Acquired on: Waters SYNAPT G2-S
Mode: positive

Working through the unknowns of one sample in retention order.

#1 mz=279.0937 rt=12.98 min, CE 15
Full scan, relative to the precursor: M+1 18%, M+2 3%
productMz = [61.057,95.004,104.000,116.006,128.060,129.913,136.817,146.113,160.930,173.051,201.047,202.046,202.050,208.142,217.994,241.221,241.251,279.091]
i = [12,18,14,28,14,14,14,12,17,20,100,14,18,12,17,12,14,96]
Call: [M+H]+ of C18H15OP; best candidate, uncertain: Triphenylphosphine oxide, O=P(c1ccccc1)(c1ccccc1)c1ccccc1. Some main peaks are unassigned, so the spectrum may be mixed.

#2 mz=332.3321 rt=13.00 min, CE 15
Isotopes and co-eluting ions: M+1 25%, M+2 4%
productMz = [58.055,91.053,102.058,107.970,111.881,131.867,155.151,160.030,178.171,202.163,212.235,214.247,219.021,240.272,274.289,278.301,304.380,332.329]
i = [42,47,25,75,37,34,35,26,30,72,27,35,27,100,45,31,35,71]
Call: Tentative composition C23H42N+. Some main peaks are unassigned, so the spectrum may be mixed.

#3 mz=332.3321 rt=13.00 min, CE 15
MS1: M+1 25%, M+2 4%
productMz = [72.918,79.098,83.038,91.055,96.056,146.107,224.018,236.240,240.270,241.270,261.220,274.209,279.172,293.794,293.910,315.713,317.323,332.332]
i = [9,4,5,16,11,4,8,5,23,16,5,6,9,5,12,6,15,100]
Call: [M]+ of C23H42N; a weak lead is Benzyl-dimethyl-tetradecylammonium, CCCCCCCCCCCCCC[N+](C)(C)Cc1ccccc1 or something close to it.

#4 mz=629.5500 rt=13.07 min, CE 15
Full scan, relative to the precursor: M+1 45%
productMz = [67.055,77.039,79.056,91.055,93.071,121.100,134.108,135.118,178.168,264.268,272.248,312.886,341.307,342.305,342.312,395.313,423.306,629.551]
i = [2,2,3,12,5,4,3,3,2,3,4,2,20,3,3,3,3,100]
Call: No formula scored well. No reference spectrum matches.

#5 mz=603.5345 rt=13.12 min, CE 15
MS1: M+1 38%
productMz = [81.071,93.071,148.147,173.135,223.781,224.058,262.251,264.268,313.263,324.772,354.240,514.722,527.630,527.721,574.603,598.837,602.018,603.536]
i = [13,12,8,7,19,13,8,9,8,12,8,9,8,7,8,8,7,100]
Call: Tentative composition C39H71O4+. This scan alone may not settle the call.

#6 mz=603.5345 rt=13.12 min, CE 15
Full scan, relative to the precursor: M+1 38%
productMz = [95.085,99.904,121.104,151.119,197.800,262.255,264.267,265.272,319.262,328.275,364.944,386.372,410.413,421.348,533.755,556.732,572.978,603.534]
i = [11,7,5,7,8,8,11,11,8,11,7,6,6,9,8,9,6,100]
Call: Tentative composition C39H71O4+. This scan alone may not settle the call.

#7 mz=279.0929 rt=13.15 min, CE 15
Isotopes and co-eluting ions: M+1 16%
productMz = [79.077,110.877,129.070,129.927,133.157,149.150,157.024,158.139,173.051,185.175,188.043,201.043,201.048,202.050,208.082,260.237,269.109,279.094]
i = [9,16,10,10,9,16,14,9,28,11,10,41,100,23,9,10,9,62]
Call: Tentative composition C18H16OP+. This scan alone may not settle the call.

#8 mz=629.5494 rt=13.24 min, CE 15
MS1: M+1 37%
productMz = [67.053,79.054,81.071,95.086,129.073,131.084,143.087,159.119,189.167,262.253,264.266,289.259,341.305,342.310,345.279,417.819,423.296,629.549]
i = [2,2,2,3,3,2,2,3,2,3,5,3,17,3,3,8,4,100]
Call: No formula scored well. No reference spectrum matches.

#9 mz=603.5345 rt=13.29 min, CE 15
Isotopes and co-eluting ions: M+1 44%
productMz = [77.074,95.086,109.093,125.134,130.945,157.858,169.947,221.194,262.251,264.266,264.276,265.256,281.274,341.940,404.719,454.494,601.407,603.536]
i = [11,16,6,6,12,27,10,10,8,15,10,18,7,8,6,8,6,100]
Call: Tentative composition C39H71O4+. This scan alone may not settle the call.

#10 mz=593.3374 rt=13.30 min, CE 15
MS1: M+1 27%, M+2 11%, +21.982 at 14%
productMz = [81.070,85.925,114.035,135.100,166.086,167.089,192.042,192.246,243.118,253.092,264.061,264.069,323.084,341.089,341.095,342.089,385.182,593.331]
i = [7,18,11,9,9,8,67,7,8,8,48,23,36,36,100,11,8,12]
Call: No formula scored well. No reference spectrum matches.

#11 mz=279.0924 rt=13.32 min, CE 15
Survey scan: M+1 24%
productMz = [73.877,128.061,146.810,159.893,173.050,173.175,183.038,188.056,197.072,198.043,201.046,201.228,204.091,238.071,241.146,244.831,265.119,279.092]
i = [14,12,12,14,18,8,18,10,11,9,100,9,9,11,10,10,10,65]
ion = ["","","","","","","","","","","C12H10OP+","","","","","","","C18H16OP+ precursor"]
Call: [M+H]+ of C18H15OP; best candidate, uncertain: Triphenylphosphine oxide, O=P(c1ccccc1)(c1ccccc1)c1ccccc1.
Candidates for C18H15OP [M+H]+, with the chance of each: 61% Triphenylphosphine oxide, O=P(c1ccccc1)(c1ccccc1)c1ccccc1; 5% 2-diphenylphosphanylphenol, Oc1ccccc1P(c1ccccc1)c1ccccc1; 3% 2-diphenylphosphanylcyclohexa-2,4-dien-1-one, O=C1CC=CC=C1P(c1ccccc1)c1ccccc1; 31% other

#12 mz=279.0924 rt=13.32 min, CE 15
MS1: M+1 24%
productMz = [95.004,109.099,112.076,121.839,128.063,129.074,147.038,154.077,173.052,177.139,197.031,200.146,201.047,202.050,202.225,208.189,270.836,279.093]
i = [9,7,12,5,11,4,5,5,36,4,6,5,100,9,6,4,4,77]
ion = ["","","","","","","","","","","","","C12H10OP+","","","","","C18H16OP+ precursor"]
Call: [M+H]+ of C18H15OP; best candidate, uncertain: Triphenylphosphine oxide, O=P(c1ccccc1)(c1ccccc1)c1ccccc1. Class: Benzene and substituted derivatives.
Candidates for C18H15OP [M+H]+, with the chance of each: 61% Triphenylphosphine oxide, O=P(c1ccccc1)(c1ccccc1)c1ccccc1; 39% other

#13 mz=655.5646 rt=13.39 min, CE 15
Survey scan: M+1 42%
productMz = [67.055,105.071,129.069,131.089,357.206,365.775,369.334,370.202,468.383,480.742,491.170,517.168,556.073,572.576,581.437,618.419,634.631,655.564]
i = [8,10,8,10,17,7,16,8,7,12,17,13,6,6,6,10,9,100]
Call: No formula scored well. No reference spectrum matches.

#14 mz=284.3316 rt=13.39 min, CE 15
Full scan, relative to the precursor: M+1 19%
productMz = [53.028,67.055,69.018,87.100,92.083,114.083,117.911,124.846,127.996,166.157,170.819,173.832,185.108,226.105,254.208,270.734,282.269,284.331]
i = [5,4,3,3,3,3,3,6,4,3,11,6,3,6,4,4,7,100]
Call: No formula scored well. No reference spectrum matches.

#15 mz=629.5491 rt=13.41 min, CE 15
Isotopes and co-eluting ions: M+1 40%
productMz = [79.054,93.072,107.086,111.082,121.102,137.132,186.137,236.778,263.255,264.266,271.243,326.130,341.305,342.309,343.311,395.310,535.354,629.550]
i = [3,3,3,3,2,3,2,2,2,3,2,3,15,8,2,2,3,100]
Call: No formula scored well. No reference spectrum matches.

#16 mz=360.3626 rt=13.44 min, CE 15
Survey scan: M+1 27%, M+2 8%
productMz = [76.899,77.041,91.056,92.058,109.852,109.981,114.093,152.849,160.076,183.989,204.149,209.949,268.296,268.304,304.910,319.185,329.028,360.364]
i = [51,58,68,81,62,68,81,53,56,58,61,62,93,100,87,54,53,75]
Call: Tentative composition C25H46N+. This scan alone may not settle the call. Some main peaks are unassigned, so the spectrum may be mixed.

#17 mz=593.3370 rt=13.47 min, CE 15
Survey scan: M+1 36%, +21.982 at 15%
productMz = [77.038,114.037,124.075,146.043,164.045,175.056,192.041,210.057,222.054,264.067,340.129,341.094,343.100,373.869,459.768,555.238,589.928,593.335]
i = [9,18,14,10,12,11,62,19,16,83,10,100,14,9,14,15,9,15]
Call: No formula scored well. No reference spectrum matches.

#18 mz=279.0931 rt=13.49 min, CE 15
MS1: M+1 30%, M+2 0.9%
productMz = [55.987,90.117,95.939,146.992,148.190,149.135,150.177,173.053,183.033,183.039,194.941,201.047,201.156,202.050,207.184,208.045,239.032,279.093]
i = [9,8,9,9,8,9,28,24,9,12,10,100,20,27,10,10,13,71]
ion = ["","","","","","","","","","","","C12H10OP+","","","","","","C18H16OP+ precursor"]
Call: [M+H]+ of C18H15OP; best candidate, uncertain: Triphenylphosphine oxide, O=P(c1ccccc1)(c1ccccc1)c1ccccc1.
Candidates for C18H15OP [M+H]+, with the chance of each: 61% Triphenylphosphine oxide, O=P(c1ccccc1)(c1ccccc1)c1ccccc1; 6% 2-diphenylphosphanylphenol, Oc1ccccc1P(c1ccccc1)c1ccccc1; 4% 4-diphenylphosphanylphenol, Oc1ccc(P(c2ccccc2)c2ccccc2)cc1; 29% other

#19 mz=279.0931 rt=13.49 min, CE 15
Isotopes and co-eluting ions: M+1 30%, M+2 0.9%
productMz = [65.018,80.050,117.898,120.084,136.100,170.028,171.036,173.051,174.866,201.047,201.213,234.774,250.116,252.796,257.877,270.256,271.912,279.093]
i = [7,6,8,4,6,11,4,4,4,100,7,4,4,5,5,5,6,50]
ion = ["","","","","","","","","","C12H10OP+","","","","","","","","C18H16OP+ precursor"]
Call: [M+H]+ of C18H15OP; best candidate, uncertain: Triphenylphosphine oxide, O=P(c1ccccc1)(c1ccccc1)c1ccccc1.
Candidates for C18H15OP [M+H]+, with the chance of each: 61% Triphenylphosphine oxide, O=P(c1ccccc1)(c1ccccc1)c1ccccc1; 3% 5-phenyl-8,9-dihydrobenzo[b]phosphindole 5-oxide, O=P1(c2ccccc2)C2=C(CCC=C2)c2ccccc21; 36% other

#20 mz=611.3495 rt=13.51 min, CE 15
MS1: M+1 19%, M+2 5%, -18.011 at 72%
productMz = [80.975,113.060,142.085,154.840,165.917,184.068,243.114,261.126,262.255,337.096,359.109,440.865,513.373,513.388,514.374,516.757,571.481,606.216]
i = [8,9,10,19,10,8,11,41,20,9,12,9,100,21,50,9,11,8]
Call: Neutral losses: H3PO4 to 513.373. No formula scored well. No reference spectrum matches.

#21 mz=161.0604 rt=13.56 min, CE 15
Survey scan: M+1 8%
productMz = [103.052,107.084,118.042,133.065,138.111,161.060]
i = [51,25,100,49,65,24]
ion = ["C8H7+","","","C9H9O+","","C10H9O2+ precursor"]
Call: Ion C10H9O2+, likely [M+H]+ of C10H8O2; structure open.
Candidates for C10H8O2 [M+H]+, with the chance of each: 28% 7-methoxyinden-1-one, COc1cccc2c1C(=O)C=C2; 5% 4-methoxy-1aH-indeno[1,2-b]oxirene, COc1ccc2c(c1)C=C1OC12; 5% 4-methoxybicyclo[4.2.0]octa-1,3,5,7-tetraene-3-carbaldehyde, COc1cc2c(cc1C=O)C=C2; 62% other

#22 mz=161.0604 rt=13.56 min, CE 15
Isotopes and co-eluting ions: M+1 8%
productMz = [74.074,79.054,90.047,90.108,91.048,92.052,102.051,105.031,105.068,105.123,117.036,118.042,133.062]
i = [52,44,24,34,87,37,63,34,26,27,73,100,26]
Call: Ion formula C10H9O2+; adduct and structure open. This scan alone may not settle the call. Some main peaks are unassigned, so the spectrum may be mixed.

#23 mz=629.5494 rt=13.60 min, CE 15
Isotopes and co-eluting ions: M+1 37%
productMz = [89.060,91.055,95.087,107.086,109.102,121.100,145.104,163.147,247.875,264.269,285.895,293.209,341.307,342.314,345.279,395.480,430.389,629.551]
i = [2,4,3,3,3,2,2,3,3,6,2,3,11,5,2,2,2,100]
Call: No formula scored well. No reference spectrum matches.

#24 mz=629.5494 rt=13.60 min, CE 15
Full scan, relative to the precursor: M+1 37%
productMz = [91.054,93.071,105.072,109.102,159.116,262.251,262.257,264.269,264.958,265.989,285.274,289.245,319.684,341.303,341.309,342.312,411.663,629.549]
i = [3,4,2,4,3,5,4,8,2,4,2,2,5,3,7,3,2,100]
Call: No formula scored well. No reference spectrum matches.

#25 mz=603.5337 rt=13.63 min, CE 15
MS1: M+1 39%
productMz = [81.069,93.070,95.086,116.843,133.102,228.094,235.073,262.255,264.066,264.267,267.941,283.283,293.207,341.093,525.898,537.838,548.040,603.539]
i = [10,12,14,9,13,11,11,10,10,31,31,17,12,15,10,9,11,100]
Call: No formula scored well. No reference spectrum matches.
